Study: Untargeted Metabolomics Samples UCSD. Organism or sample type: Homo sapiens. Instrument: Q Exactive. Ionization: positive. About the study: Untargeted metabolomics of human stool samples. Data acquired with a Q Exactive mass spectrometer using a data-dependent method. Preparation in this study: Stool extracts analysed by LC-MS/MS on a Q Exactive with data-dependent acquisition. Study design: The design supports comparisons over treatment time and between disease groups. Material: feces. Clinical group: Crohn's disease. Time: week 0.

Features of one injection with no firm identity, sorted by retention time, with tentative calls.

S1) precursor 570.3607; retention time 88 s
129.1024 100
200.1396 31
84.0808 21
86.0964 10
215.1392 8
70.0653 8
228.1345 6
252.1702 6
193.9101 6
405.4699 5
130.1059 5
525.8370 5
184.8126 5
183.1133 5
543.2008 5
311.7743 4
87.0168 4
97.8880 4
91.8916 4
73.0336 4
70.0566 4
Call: Low-mass fragments fit 129.1024 C6H13N2O+, 86.0964 C5H12N+, 84.0808 C5H10N+, 70.0653 C4H8N+.

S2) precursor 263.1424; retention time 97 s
104.0529 100 C4H10NS+ (loss of C7H13NO3)
120.0810 92 C8H10N+ (loss of C3H13NO3S)
56.0499 39 C3H6N+
215.1391 9 C10H19N2O3+ (loss of CH4S)
86.0965 9 C5H12N+ (loss of C6H11NO3S)
61.0110 9 C2H5S+
132.1021 9 C6H14NO2+ (loss of C5H9NOS)
263.1423 8 C11H23N2O3S+ (precursor)
217.1368 5 C10H21N2OS+ (loss of CH2O2)
74.0602 5 C3H8NO+ (loss of C8H15NO2S)
172.1155 4 C9H18NS+ (loss of C2H5NO3)
105.0562 4
106.0487 3
72.0810 3
219.1491 3
169.1336 3
118.0863 2
Call: C11H23N2O3S+; most likely C11H22N2O3S as [M+H]+. No structure assigned.
Ranked candidates for C11H22N2O3S [M+H]+: methionylisoleucine, CCC(C)C(NC(=O)C(N)CCSC)C(=O)O 0.30; none of these 0.70

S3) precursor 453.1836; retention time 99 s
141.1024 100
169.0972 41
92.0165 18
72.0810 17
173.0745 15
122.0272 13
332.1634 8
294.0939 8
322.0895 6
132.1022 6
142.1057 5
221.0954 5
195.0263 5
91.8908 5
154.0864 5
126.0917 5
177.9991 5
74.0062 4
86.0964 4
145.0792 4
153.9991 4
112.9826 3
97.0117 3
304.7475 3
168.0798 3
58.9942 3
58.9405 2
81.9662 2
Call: Low-mass fragments fit 169.0972 C8H13N2O2+, 141.1024 C7H13N2O+, 132.1022 C6H14NO2+, 72.0810 C4H10N+.

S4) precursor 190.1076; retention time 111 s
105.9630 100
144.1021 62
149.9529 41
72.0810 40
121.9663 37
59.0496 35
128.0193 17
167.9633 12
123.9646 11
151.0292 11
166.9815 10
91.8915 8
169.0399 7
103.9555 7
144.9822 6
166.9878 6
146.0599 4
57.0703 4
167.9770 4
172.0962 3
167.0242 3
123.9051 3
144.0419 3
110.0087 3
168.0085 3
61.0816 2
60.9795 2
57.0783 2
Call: Best ion formula, uncertain: C8H16NO4+. Much of the strong signal is not assigned to this ion.

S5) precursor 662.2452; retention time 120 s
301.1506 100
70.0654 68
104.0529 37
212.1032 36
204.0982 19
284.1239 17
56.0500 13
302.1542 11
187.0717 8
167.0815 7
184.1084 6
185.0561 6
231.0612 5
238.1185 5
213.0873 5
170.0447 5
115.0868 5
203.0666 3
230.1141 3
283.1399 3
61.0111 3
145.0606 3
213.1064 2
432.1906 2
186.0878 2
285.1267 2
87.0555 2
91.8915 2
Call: Low-mass fragments fit 167.0815 C8H11N2O2+, 70.0654 C4H8N+, 56.0500 C3H6N+.

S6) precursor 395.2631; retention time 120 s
395.2627 100 C18H36N4NaO4+ (precursor)
203.1031 17 C8H15N2O4+ (loss of C10H21N2Na)
231.0976 16
72.0810 14 C4H10N+
70.0654 13 C4H8N+
282.1791 12 C12H25N3NaO3+ (loss of C6H11NO)
84.0444 8 C4H6NO+
74.0603 8 C3H8NO+
136.0759 6 C8H10NO+
185.0926 6 C8H13N2O3+
151.0843 5 C6H12N2NaO+
140.0710 5 C7H10NO2+
120.0808 5 C8H10N+
84.0809 5 C5H10N+
123.0895 4 C5H12N2Na+
86.0964 4 C5H12N+
129.1023 3 C6H13N2O+
166.0867 3 C9H12NO2+
349.2008 3
58.0655 3 C3H8N+
333.8999 3
84.0989 3
330.2375 3 C14H33N3NaO4+ (loss of C4H3N)
54.9191 3
93.8983 3
108.9776 3
160.0068 3
96.9573 3
Call: C18H36N4NaO4+; most likely C18H36N4O4 as [M+Na]+. No structure assigned. This ion alone may not settle the call.

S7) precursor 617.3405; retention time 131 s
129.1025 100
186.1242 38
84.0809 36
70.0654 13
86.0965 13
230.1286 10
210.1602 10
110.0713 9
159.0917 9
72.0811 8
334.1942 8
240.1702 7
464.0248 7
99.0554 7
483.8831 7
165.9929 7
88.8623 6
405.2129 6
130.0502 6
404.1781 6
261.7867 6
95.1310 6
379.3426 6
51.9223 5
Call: Low-mass fragments fit 159.0917 C10H11N2+, 130.0502 C5H8NO3+, 129.1025 C6H13N2O+, 110.0713 C5H8N3+, 99.0554 C4H7N2O+, 86.0965 C5H12N+, 84.0809 C5H10N+, 72.0811 C4H10N+, 70.0654 C4H8N+.

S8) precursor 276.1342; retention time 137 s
200.0708 100 C12H10NO2+ (loss of C2H8N2O)
70.0654 77 C4H8N+
159.0915 76 C10H11N2+ (loss of C4H7NO3)
259.1073 71 C14H15N2O3+ (loss of NH3)
86.0964 69 C5H12N+ (loss of C9H6N2O3)
175.0867 61 C10H11N2O+ (loss of C4H7NO2)
120.0810 55 C8H10N+ (loss of C6H8N2O3)
144.0809 45 C10H10N+ (loss of C4H8N2O3)
170.0600 45 C11H8NO+ (loss of C3H10N2O2)
121.0649 26 C8H9O+ (loss of C6H9N3O2)
132.0809 26 C9H10N+ (loss of C5H8N2O3)
91.0541 25 C7H7+ (loss of C7H11N3O3)
244.1656 23
217.0970 22 C12H13N2O2+ (loss of C2H5NO)
172.0757 20 C11H10NO+ (loss of C3H8N2O2)
182.0602 18 C12H8NO+ (loss of C2H10N2O2)
129.1023 15 C6H13N2O+ (loss of C8H5NO2)
84.0807 15 C5H10N+ (loss of C9H8N2O3)
235.1075 13 C12H15N2O3+ (loss of C2H3N)
260.0925 12
260.1106 11
197.1284 10
160.0949 9
189.1024 9 C11H13N2O+ (loss of C3H5NO2)
163.0747 9 C10H11O2+ (loss of C4H7N3O)
72.0810 9 C4H10N+
103.0542 9 C8H7+ (loss of C6H11N3O3)
147.1130 8
Call: Tentatively tryptophylalanine, CC(NC(=O)C(N)Cc1c[nH]c2ccccc12)C(=O)O or a related isomer (C14H17N3O3, [M+H]+).
Ranked candidates for C14H17N3O3 [M+H]+: tryptophylalanine, CC(NC(=O)C(N)Cc1c[nH]c2ccccc12)C(=O)O 0.36; none of these 0.64

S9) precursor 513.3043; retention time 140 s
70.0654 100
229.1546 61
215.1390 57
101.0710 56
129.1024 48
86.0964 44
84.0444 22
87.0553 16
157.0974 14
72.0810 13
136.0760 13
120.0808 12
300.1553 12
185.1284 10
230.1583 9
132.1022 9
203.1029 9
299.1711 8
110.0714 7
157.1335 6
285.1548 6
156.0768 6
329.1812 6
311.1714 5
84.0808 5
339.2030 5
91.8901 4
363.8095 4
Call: Low-mass fragments fit 157.1335 C8H17N2O+, 157.0974 C7H13N2O2+, 156.0768 C6H10N3O2+, 136.0760 C8H10NO+, 132.1022 C6H14NO2+, 129.1024 C6H13N2O+, 120.0808 C8H10N+, 110.0714 C5H8N3+, 101.0710 C4H9N2O+, 87.0553 C3H7N2O+, 86.0964 C5H12N+, 84.0808 C5H10N+, 84.0444 C4H6NO+, 72.0810 C4H10N+, 70.0654 C4H8N+.

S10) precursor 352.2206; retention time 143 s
120.0809 100 C8H10N+
121.0842 63
86.0964 54 C5H12N+
352.2204 43 C16H31N3NaO4+ (precursor)
234.1683 36
253.1521 25 C11H22N2NaO3+ (loss of C5H9NO)
87.0998 18
207.1134 15
176.1071 13 C11H14NO+ (loss of C5H17N2NaO3)
233.1649 11 C14H21N2O+ (loss of C2H10NNaO3)
221.1284 9
70.0655 8 C4H8N+
262.1629 8
140.0684 7 C5H11NNaO2+
74.0602 7 C3H8NO+
72.0810 6 C4H10N+
235.1718 6
91.8905 5
205.1192 4
136.0758 4
110.0712 4
122.0877 4
84.0808 4
204.1428 4
164.0680 3
104.0708 3
203.1391 3
156.0770 3
Call: C16H31N3NaO4+; most likely C16H31N3O4 as [M+Na]+. No structure assigned. This scan alone may not settle the call.

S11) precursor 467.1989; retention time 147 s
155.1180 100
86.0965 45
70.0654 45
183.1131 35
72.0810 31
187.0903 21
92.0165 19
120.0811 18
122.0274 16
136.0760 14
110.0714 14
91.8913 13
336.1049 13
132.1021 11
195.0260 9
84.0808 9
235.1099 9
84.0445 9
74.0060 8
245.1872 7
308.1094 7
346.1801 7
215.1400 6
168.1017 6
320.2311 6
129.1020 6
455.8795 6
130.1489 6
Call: Low-mass fragments fit 155.1180 C8H15N2O+, 136.0760 C8H10NO+, 132.1021 C6H14NO2+, 129.1020 C6H13N2O+, 120.0811 C8H10N+, 110.0714 C5H8N3+, 86.0965 C5H12N+, 84.0808 C5H10N+, 84.0445 C4H6NO+, 72.0810 C4H10N+, 70.0654 C4H8N+. Tentative formulas, best first: C21H32ClN6O2S+ 0.16.

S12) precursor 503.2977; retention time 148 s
129.1024 100 C6H13N2O+
60.0448 63 C2H6NO+
70.0654 55 C4H8N+
87.0553 50 C3H7N2O+
84.0808 41 C5H10N+
72.0810 33 C4H10N+
186.1240 27 C8H16N3O2+
159.0918 27 C10H11N2+
145.0610 25 C5H9N2O3+
117.0660 25 C4H9N2O2+
260.1966 20 C12H26N3O3+
170.0601 18 C11H8NO+
86.0965 13 C5H12N+
130.0655 13 C9H8N+
217.1182 12 C9H17N2O4+
118.0863 10 C5H12NO2+
120.0810 9 C8H10N+
317.2185 9 C14H29N4O4+ (loss of C11H10N2O)
227.1028 8 C10H15N2O4+
199.1084 8 C9H15N2O3+
503.2983 8 C25H39N6O5+ (precursor)
227.0816 7 C13H11N2O2+
74.0602 7 C3H8NO+
130.1059 7
272.1602 7 C12H22N3O4+
70.0291 7 C3H4NO+
243.1700 6 C12H23N2O3+
355.1760 6 C19H23N4O3+ (loss of C6H16N2O2)
Call: Best ion formula, uncertain: C25H39N6O5+.

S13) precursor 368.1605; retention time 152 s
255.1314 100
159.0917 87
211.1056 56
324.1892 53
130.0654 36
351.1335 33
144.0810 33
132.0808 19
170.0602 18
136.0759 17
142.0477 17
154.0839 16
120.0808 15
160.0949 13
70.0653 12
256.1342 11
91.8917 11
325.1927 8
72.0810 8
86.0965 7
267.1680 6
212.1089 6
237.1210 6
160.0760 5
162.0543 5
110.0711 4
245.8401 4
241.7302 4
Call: Ion formula C20H22N3O4+; adduct and structure open.

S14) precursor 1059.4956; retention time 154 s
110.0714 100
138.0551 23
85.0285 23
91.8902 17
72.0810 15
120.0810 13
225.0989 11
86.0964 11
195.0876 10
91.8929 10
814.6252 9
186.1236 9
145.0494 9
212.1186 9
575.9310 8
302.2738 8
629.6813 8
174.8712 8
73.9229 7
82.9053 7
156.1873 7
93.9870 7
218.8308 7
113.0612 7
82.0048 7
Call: Low-mass fragments fit 145.0494 C6H9O4+, 138.0551 C7H8NO2+, 120.0810 C8H10N+, 110.0714 C5H8N3+, 86.0964 C5H12N+, 85.0285 C4H5O2+, 72.0810 C4H10N+.

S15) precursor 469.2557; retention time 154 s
120.0809 100 C8H10N+
70.0654 96 C4H8N+
469.2551 56 C24H33N6O4+ (precursor)
129.1024 46 C6H13N2O+
86.0965 38 C5H12N+
72.0811 37 C4H10N+
112.0871 32 C5H10N3+
259.1557 31 C14H19N4O+
322.1868 30 C15H24N5O3+ (loss of C9H9NO)
60.0561 22
157.1085 21 C6H13N4O+
140.0821 16 C6H10N3O+
305.1611 14 C15H21N4O3+ (loss of C9H12N2O)
110.0714 14 C5H8N3+
217.1336 12 C13H17N2O+
136.0760 12 C8H10NO+
133.0610 11 C4H9N2O3+
84.0809 11 C5H10N+
229.1551 11 C11H21N2O3+
121.0842 11
71.0686 8
304.1765 7 C15H22N5O2+ (loss of C9H11NO2)
84.0444 7 C4H6NO+
452.2304 6 C24H30N5O4+ (loss of NH3)
175.1192 5 C6H15N4O2+
276.1812 5 C14H22N5O+ (loss of C10H11NO3)
339.1457 5 C18H19N4O3+ (loss of C6H14N2O)
71.0495 5 C4H7O+
Call: Tentatively Arg-Phe-Phe, NC(N)=NCCCC(N)C(=O)NC(Cc1ccccc1)C(=O)NC(Cc1ccccc1)C(=O)O or a related isomer (C24H32N6O4, [M+H]+).
Ranked candidates for C24H32N6O4 [M+H]+: Arg-Phe-Phe, NC(N)=NCCCC(N)C(=O)NC(Cc1ccccc1)C(=O)NC(Cc1ccccc1)C(=O)O 0.54; Phe-Arg-Phe, NC(N)=NCCCC(NC(=O)C(N)Cc1ccccc1)C(=O)NC(Cc1ccccc1)C(=O)O 0.13; none of these 0.33
